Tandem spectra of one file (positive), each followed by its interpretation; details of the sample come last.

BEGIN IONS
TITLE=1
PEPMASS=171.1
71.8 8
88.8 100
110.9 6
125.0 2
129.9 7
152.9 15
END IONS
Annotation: Ion formula probably C9H19N2O+. The call may need more than this one scan. Observed at 50.7 min. Energy setting: 35.

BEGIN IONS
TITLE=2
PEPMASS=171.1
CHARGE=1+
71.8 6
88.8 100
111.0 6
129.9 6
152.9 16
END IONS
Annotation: Ion formula probably C9H19N2O+. The call may need more than this one scan. Observed at 50.7 min. Energy setting: 35.

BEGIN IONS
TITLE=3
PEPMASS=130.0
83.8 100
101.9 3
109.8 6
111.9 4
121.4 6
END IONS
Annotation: Ion formula probably C5H8NO3+. The call may need more than this one scan. Observed at 50.8 min. Energy setting: 35.

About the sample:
Source given for the study: Solanum lycopersicum
Instrument: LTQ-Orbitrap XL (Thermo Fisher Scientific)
Sample metadata: organism: Solanum lycopersicum; tissue: fruit; isolate: KTP001
Project: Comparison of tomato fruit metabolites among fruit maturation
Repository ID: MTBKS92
